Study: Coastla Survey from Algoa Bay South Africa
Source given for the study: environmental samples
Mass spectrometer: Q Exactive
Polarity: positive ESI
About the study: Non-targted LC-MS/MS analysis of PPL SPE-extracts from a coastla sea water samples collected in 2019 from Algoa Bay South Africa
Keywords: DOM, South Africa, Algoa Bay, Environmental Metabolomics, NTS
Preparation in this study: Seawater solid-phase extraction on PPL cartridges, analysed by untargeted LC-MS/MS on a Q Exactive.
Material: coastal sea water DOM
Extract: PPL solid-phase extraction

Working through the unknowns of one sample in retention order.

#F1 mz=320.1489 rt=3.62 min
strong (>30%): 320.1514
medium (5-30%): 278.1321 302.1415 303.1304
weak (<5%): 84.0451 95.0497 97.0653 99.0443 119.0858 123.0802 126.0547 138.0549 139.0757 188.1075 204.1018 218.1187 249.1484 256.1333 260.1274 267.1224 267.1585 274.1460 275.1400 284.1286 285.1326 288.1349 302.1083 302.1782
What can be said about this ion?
Ion formula C17H22NO5+; adduct and structure open. Estimated probability 0.91.
Peak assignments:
  320.1514 = precursor
  284.1286 = C17H18NO3+ loss of 2 H2O
  267.1224 = C14H19O5+ loss of C3H3N
  260.1274 = C15H18NO3+ loss of C2H4O2
  256.1333 = C16H18NO2+ loss of CH2O2 + H2O
  249.1484 = C15H21O3+ loss of C2HNO2
  218.1187 = C13H16NO2+ loss of C4H6O3
  204.1018 = C12H14NO2+ loss of C5H8O3
  188.1075 = C12H14NO+ loss of C5H8O4
  139.0757 = C8H11O2+ loss of C9H11NO3
  138.0549 = C7H8NO2+ loss of C10H14O3
  126.0547 = C6H8NO2+ loss of C11H14O3
  119.0858 = C9H11+
  99.0443 = C5H7O2+
  97.0653 = C6H9O+
  95.0497 = C6H7O+
  84.0451 = C4H6NO+

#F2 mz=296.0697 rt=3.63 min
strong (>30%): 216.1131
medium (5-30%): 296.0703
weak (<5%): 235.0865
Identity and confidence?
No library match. Ranked ion formulas (unconfirmed): C12H14N3O4S+ 0.43. Losses from the precursor: SO3 to 216.1131.

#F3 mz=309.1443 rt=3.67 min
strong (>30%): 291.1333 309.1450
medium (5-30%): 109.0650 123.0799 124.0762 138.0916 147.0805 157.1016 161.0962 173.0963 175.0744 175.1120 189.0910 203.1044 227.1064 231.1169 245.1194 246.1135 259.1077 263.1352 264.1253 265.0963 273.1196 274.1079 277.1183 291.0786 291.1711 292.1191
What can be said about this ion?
Ion formula C15H21N2O5+; adduct and structure open. This scan alone may not settle the call. Estimated probability 0.97.
Peak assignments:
  309.1450 = precursor
  292.1191 = C15H18NO5+ loss of NH3
  291.1333 = C15H19N2O4+ loss of H2O
  277.1183 = C14H17N2O4+ loss of CH4O
  274.1079 = C15H16NO4+ loss of H2O + NH3
  259.1077 = C14H15N2O3+ loss of CH6O2
  246.1135 = C14H16NO3+ loss of CH5NO2
  189.0910 = C12H13O2+ loss of C3H8N2O3
  175.1120 = C12H15O+ loss of C3H6N2O4
  147.0805 = C10H11O+ loss of C5H10N2O4
  138.0916 = C8H12NO+ loss of C7H9NO4
  124.0762 = C7H10NO+ loss of C8H11NO4
  109.0650 = C7H9O+

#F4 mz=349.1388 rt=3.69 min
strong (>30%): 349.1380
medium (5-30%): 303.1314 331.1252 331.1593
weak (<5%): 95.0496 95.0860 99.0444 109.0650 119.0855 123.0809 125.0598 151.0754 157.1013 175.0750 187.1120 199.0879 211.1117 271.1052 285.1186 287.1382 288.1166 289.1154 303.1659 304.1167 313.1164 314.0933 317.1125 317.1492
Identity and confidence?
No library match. No formula scored well. Losses from the precursor: CH4O to 317.1125. Small ions: 151.0754 C9H11O2+, 125.0598 C7H9O2+, 119.0855 C9H11+, 109.0650 C7H9O+, 99.0444 C5H7O2+, 95.0860 C7H11+, 95.0496 C6H7O+.

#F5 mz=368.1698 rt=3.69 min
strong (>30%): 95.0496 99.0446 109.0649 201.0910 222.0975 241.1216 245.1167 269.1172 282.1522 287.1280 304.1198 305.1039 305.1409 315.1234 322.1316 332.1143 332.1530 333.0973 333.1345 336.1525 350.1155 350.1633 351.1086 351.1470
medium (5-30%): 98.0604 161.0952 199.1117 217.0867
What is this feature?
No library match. No formula scored well. Small ions: 109.0649 C7H9O+, 99.0446 C5H7O2+, 98.0604 C5H8NO+, 95.0496 C6H7O+.

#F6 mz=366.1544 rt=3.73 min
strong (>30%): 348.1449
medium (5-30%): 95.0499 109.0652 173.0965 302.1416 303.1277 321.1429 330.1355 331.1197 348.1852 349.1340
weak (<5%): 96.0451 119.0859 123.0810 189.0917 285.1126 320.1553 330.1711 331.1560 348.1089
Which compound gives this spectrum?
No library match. Ranked ion formulas (unconfirmed): C18H24NO7+ 0.86. If right, neutral C18H23NO7, [M+H]+. If C18H24NO7+: fragment formulas: 348.1449 C18H22NO6+, 285.1126 C17H17O4+, 189.0917 C12H13O2+, 119.0859 C9H11+, 109.0652 C7H9O+, 96.0451 C5H6NO+, 95.0499 C6H7O+. Losses from the precursor: H2O to 348.1449.

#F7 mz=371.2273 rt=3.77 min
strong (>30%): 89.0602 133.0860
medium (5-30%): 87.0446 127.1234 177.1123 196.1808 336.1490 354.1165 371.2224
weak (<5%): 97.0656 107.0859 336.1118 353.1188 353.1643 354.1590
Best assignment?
Tentative composition C16H35O9+. Estimated probability 0.89.
Peak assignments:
  177.1123 = C8H17O4+ loss of C8H18O5
  107.0859 = C8H11+
  97.0656 = C6H9O+
  89.0602 = C4H9O2+
  87.0446 = C4H7O2+

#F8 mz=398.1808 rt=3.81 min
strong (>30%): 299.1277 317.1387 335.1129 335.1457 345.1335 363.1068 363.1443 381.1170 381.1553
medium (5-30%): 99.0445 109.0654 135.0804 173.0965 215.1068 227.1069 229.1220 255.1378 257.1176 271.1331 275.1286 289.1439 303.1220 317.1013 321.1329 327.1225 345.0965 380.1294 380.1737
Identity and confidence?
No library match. No formula scored well. Losses from the precursor: NH3 to 381.1553, H2O + NH3 to 363.1443. Small ions: 99.0445 C5H7O2+.

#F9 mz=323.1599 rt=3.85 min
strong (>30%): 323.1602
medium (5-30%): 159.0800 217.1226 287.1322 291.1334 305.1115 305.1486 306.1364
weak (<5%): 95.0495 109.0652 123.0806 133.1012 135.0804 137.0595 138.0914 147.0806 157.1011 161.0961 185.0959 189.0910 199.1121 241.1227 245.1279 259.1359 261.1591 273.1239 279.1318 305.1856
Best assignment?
C16H23N2O5+; most likely C16H22N2O5 as [M+H]+. No structure assigned. Estimated probability 0.72.
Peak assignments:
  323.1602 = precursor
  291.1334 = C15H19N2O4+ loss of CH4O
  273.1239 = C15H17N2O3+ loss of CH6O2
  261.1591 = C15H21N2O2+ loss of CH2O3
  245.1279 = C14H17N2O2+ loss of C2H6O3
  217.1226 = C14H17O2+ loss of C2H6N2O3
  199.1121 = C14H15O+ loss of C2H8N2O4
  189.0910 = C12H13O2+ loss of C4H10N2O3
  185.0959 = C13H13O+ loss of C3H10N2O4
  159.0800 = C11H11O+ loss of C5H12N2O4
  147.0806 = C10H11O+ loss of C6H12N2O4
  138.0914 = C8H12NO+ loss of C8H11NO4
  137.0595 = C8H9O2+ loss of C8H14N2O3
  109.0652 = C7H9O+
  95.0495 = C6H7O+

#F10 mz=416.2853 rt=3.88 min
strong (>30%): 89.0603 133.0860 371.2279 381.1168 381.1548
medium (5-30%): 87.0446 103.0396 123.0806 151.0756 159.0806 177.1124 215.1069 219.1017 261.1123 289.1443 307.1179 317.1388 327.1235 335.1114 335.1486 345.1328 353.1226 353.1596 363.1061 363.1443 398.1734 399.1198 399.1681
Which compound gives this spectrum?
C18H42NO9+; most likely C18H38O9 as [M+NH4]+. No structure assigned. Class: Organooxygen compounds. Estimated probability 0.88.
Peak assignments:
  371.2279 = C16H35O9+ loss of C2H7N
  219.1017 = C13H15O3+ loss of C5H27NO6
  215.1069 = C14H15O2+
  177.1124 = C8H17O4+
  159.0806 = C11H11O+
  151.0756 = C9H11O2+
  103.0396 = C4H7O3+
  89.0603 = C4H9O2+
  87.0446 = C4H7O2+

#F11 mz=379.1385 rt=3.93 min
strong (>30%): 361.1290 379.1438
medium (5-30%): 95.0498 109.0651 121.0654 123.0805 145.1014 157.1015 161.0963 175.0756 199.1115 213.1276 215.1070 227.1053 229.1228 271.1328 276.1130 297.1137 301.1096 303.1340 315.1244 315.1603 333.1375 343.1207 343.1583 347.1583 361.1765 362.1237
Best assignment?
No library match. No formula scored well. Losses from the precursor: H2O to 361.1290. Small ions: 121.0654 C8H9O+, 109.0651 C7H9O+.

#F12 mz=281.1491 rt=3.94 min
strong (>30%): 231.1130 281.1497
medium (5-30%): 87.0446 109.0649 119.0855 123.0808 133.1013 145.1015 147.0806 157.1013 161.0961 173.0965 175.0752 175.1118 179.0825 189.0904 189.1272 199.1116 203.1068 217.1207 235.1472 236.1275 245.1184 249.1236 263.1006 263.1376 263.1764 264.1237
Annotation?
Tentative composition C14H21N2O4+. Estimated probability 0.84.
Peak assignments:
  281.1497 = precursor
  264.1237 = C14H18NO4+ loss of NH3
  249.1236 = C13H17N2O3+ loss of CH4O
  236.1275 = C13H18NO3+ loss of CH3NO
  231.1130 = C13H15N2O2+ loss of CH6O2
  203.1068 = C13H15O2+ loss of CH6N2O2
  189.1272 = C13H17O+ loss of CH4N2O3
  189.0904 = C12H13O2+ loss of C2H8N2O2
  179.0825 = C9H11N2O2+ loss of C5H10O2
  175.1118 = C12H15O+ loss of C2H6N2O3
  175.0752 = C11H11O2+ loss of C3H10N2O2
  147.0806 = C10H11O+ loss of C4H10N2O3
  119.0855 = C9H11+ loss of C5H10N2O4
  109.0649 = C7H9O+ loss of C7H12N2O3
  87.0446 = C4H7O2+ loss of C10H14N2O2

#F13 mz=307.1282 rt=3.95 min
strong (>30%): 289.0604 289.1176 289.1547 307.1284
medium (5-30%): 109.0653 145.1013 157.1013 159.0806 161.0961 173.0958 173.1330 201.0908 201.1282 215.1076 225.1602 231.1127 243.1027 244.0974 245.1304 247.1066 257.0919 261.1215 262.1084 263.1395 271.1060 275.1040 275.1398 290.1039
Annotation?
Tentative composition C15H19N2O5+. This ion alone may not settle the call.

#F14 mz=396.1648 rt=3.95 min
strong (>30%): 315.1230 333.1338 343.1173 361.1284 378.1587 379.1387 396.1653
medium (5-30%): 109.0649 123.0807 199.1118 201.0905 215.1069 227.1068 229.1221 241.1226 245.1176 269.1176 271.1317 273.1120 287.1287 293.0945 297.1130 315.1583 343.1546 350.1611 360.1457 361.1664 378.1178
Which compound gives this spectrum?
C19H26NO8+; most likely C19H22O8 as [M+NH4]+. No structure assigned. Estimated probability 0.88.
Peak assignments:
  396.1653 = precursor
  379.1387 = C19H23O8+ loss of NH3
  361.1284 = C19H21O7+ loss of H2O + NH3
  350.1611 = C18H24NO6+ loss of CH2O2
  343.1173 = C19H19O6+ loss of 2 H2O + NH3
  333.1338 = C18H21O6+ loss of CH5NO2
  315.1230 = C18H19O5+ loss of CH7NO3
  297.1130 = C18H17O4+ loss of CH9NO4
  287.1287 = C17H19O4+ loss of C2H7NO4
  273.1120 = C16H17O4+ loss of C3H9NO4
  269.1176 = C17H17O3+ loss of C2H9NO5
  245.1176 = C15H17O3+ loss of C4H9NO5
  241.1226 = C16H17O2+ loss of C3H9NO6
  229.1221 = C15H17O2+ loss of C4H9NO6
  227.1068 = C15H15O2+ loss of C4H11NO6
  215.1069 = C14H15O2+ loss of C5H11NO6
  201.0905 = C13H13O2+ loss of C6H13NO6
  199.1118 = C14H15O+ loss of C5H11NO7
  109.0649 = C7H9O+

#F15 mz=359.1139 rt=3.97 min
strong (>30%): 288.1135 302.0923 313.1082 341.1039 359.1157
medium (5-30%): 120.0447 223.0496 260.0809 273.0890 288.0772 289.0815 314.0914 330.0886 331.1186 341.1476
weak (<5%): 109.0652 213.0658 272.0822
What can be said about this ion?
C20H15N4O3+; most likely C20H14N4O3 as [M+H]+. No structure assigned. Estimated probability 0.85.
Peak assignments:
  359.1157 = precursor
  341.1039 = C20H13N4O2+ loss of H2O
  331.1186 = C19H15N4O2+ loss of CO
  313.1082 = C19H13N4O+ loss of CH2O2
  302.0923 = C18H12N3O2+ loss of C2H3NO
  288.1135 = C18H14N3O+ loss of C2HNO2
  288.0772 = C17H10N3O2+ loss of C3H5NO
  272.0822 = C17H10N3O+ loss of C3H5NO2
  223.0496 = C13H7N2O2+ loss of C7H8N2O
  213.0658 = C12H9N2O2+ loss of C8H6N2O
  120.0447 = C7H6NO+
